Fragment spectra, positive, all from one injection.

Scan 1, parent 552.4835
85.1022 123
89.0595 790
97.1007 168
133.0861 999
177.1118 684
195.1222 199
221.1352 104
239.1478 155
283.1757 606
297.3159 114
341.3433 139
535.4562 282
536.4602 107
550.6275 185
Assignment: Tentatively CCCCCCCCCCCCCCCCCCOCCOCCOCCOCCOCCOCCO or a related isomer (C30H62O7, [M+NH4]+). Likely class: Organooxygen compounds. RT 506 s.
Peak formulas, by exact mass: 85.1022: C6H13+; 97.1007: C7H13+; 195.1222: C8H19O5+; 239.1478: C10H23O6+; 283.1757: C12H27O7+; 297.3159: C20H41O+; 535.4562: C30H63O7+ loss of NH3
Chance of each structure for C30H62O7 [M+NH4]+: CCCCCCCCCCCCCCCCCCOCCOCCOCCOCCOCCOCCO 38%; other 62%

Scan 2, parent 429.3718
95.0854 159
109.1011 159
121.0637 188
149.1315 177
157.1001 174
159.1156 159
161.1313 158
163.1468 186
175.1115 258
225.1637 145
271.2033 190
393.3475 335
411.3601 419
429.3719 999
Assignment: Ion formula C29H49O2+; adduct and structure open. A better scan would help confirm this. RT 512 s.

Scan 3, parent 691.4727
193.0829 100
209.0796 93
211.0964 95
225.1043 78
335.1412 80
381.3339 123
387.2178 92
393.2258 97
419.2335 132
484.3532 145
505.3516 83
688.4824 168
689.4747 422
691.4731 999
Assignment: Not annotated. RT 513 s.

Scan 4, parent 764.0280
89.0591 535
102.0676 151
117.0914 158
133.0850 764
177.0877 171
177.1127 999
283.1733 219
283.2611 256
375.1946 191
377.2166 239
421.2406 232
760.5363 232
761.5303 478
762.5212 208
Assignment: Fragments with one fitting formula: 117.0914 C6H13O2+, 89.0591 C4H9O2+. Possible markers: 89.0591 (polyethylene glycol unit). RT 514 s.

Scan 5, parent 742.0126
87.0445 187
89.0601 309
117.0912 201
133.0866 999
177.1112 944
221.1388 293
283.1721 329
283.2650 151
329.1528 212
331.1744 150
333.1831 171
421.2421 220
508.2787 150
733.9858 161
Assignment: Fragments with one fitting formula: 89.0601 C4H9O2+, 87.0445 C4H7O2+. Possible markers: 89.0601 (polyethylene glycol unit). RT 514 s.

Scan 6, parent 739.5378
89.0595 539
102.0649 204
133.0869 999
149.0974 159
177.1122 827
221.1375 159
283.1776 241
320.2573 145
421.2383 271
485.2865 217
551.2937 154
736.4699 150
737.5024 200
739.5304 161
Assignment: Fragments with one fitting formula: 89.0595 C4H9O2+. Possible markers: 89.0595 (polyethylene glycol unit). RT 514 s.

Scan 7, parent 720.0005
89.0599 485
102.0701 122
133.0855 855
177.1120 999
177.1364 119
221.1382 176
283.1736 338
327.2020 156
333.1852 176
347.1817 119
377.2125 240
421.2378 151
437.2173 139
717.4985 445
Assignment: Fragments with one fitting formula: 89.0599 C4H9O2+. Possible markers: 89.0599 (polyethylene glycol unit). RT 515 s.

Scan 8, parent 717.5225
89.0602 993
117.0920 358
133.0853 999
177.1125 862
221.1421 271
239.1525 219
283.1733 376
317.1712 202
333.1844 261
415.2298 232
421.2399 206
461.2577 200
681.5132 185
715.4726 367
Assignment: Fragments with one fitting formula: 117.0920 C6H13O2+, 89.0602 C4H9O2+. Possible markers: 89.0602 (polyethylene glycol unit). RT 516 s.

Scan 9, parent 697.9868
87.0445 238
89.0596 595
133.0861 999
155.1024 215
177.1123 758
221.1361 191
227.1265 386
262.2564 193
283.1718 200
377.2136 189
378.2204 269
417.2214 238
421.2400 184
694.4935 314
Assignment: Fragments with one fitting formula: 89.0596 C4H9O2+, 87.0445 C4H7O2+. Possible markers: 89.0596 (polyethylene glycol unit). RT 517 s.

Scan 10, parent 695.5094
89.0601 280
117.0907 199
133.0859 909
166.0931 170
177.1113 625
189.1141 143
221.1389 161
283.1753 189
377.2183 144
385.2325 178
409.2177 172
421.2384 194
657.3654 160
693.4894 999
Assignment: Ion formula probably C40H71O9+. RT 517 s.

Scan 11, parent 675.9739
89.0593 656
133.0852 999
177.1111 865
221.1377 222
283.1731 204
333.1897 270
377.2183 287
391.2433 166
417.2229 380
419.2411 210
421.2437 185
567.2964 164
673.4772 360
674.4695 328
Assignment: Fragments with one fitting formula: 89.0593 C4H9O2+. Possible markers: 89.0593 (polyethylene glycol unit). RT 517 s.

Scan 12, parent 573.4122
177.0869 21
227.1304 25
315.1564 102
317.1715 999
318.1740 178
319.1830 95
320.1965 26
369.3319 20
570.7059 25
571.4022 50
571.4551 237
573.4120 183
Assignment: Ion formula probably C33H58NaO6+. This ion alone may not settle the call. RT 518 s.
Peak formulas, by exact mass: 315.1564: C17H24NaO4+; 317.1715: C17H26NaO4+; 573.4120: precursor

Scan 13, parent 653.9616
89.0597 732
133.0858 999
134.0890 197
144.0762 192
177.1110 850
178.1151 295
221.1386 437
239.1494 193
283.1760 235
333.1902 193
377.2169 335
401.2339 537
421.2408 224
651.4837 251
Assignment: Fragments with one fitting formula: 144.0762 C5H10N3O2+, 89.0597 C4H9O2+. Possible markers: 89.0597 (polyethylene glycol unit). RT 518 s.

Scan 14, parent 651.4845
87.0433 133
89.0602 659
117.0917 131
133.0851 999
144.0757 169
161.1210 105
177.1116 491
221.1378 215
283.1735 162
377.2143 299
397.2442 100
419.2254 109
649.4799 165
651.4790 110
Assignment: Fragments with one fitting formula: 117.0917 C6H13O2+, 89.0602 C4H9O2+, 87.0433 C4H7O2+. Possible markers: 89.0602 (polyethylene glycol unit). RT 518 s.

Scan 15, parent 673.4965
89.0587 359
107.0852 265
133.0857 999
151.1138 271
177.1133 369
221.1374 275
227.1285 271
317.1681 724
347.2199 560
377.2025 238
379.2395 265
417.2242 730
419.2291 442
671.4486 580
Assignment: Fragments with one fitting formula: 107.0852 C8H11+. RT 519 s.

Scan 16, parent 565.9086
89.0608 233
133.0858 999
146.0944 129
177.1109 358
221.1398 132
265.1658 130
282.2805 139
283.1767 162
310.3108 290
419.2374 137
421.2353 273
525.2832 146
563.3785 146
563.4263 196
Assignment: No confident match or formula. RT 523 s.

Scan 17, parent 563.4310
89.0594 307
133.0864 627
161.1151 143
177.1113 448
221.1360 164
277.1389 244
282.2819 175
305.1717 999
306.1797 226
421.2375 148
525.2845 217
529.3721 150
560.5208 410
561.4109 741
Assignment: Ion formula probably C34H59O6+. A better scan would help confirm this. RT 523 s.

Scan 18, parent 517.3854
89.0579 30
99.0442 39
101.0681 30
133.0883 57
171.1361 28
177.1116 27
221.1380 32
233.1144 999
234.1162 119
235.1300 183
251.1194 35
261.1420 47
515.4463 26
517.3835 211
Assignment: C30H54NaO5+; most likely C30H54O5 as [M+Na]+. No structure assigned. RT 524 s.
Peak formulas, by exact mass: 233.1144: C12H18NaO3+; 235.1300: C12H20NaO3+; 517.3835: precursor

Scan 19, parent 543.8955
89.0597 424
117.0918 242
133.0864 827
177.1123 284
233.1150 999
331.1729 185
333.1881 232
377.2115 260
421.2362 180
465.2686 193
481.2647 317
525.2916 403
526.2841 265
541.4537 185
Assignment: Fragments with one fitting formula: 117.0918 C6H13O2+, 89.0597 C4H9O2+. Possible markers: 89.0597 (polyethylene glycol unit). RT 524 s.

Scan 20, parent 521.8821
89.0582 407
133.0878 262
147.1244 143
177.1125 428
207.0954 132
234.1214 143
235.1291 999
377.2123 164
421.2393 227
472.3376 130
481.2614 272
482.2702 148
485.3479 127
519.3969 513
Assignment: Fragments with one fitting formula: 147.1244 C5H15N4O+. RT 525 s.

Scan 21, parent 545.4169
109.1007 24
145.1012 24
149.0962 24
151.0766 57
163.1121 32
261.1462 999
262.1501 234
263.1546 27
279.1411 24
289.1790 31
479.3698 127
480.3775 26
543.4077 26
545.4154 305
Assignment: Ion formula probably C32H58NaO5+. RT 528 s.
Peak formulas, by exact mass: 261.1462: C14H22NaO3+; 479.3698: C27H52NaO5+ loss of C5H6; 545.4154: precursor

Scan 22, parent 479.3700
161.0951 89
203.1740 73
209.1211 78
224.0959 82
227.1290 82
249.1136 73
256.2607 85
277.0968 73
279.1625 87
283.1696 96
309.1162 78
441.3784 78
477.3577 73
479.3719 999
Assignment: Ion formula probably C27H52NaO5+. This ion alone may not settle the call. RT 528 s.

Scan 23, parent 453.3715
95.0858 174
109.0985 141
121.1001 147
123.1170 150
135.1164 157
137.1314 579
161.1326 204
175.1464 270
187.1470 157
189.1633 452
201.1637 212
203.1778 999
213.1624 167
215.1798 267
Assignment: Ion formula C31H49O2+; adduct and structure open. A better scan would help confirm this. RT 531 s.

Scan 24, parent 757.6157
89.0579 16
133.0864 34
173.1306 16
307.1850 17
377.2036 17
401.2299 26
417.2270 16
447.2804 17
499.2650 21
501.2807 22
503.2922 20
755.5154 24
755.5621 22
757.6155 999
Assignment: Ion formula probably C42H86NaO9+. This ion alone may not settle the call. RT 533 s.

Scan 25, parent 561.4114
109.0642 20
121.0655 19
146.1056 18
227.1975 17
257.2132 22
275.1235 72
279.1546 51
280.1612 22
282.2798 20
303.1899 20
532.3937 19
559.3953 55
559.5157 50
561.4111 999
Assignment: Ion formula probably C32H58NaO6+. This ion alone may not settle the call. RT 533 s.

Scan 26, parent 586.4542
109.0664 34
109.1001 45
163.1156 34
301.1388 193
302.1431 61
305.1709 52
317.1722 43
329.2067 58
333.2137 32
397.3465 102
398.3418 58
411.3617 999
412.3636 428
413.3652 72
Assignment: Ion formula probably C37H61O5+. What was isolated is the M+1 isotope of that ion. RT 534 s.

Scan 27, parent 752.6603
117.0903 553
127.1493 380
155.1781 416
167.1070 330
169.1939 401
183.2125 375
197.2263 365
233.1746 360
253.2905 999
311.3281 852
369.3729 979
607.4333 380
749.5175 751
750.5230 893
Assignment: Ion formula probably C42H90NO9+. A better scan would help confirm this. RT 534 s.

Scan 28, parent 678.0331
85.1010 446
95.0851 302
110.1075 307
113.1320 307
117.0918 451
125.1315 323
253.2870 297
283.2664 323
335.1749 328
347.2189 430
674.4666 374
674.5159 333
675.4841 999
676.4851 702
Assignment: Fragments with one fitting formula: 125.1315 C9H17+, 117.0918 C6H13O2+, 113.1320 C8H17+, 95.0851 C7H11+, 85.1010 C6H13+. RT 535 s.

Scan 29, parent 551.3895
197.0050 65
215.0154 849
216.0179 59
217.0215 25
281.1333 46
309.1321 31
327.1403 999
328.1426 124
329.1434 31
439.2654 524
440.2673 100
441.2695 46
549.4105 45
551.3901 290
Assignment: C30H56NaO7+; most likely C30H56O7 as [M+Na]+. No structure assigned. RT 538 s.
Peak formulas, by exact mass: 197.0050: C6H6NaO6+; 215.0154: C6H8NaO7+; 327.1403: C14H24NaO7+; 439.2654: C22H40NaO7+; 551.3901: precursor
Chance of each structure for C30H56O7 [M+Na]+: tris(2-ethylhexyl) 2-hydroxypropane-1,2,3-tricarboxylate, CCCCC(CC)COC(=O)CC(O)(CC(=O)OCC(CC)CCCC)C(=O)OCC(CC)CCCC 10%; trioctan-3-yl 2-hydroxypropane-1,2,3-tricarboxylate, CCCCCC(CC)OC(=O)CC(O)(CC(=O)OC(CC)CCCCC)C(=O)OC(CC)CCCCC 7%; CC(C)(C)CC(C)(C)OC(=O)CC(O)(CC(=O)OC(C)(C)CC(C)(C)C)C(=O)OC(C)(C)CC(C)(C)C 6%; trioctan-4-yl 2-hydroxypropane-1,2,3-tricarboxylate, CCCCC(CCC)OC(=O)CC(O)(CC(=O)OC(CCC)CCCC)C(=O)OC(CCC)CCCC 5%; trioctan-2-yl 2-hydroxypropane-1,2,3-tricarboxylate, CCCCCCC(C)OC(=O)CC(O)(CC(=O)OC(C)CCCCCC)C(=O)OC(C)CCCCCC 4%; other 68%

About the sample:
Source: Homo sapiens
MS platform: maXis
Study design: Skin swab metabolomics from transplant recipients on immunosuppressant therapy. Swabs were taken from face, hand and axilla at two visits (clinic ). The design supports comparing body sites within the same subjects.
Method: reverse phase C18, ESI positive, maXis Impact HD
Clinical group: transplant recipients, chronic illness
Side: Left
Material: hand skin swab
Extract: methanol 100%
Time: clinic visit
Treatment: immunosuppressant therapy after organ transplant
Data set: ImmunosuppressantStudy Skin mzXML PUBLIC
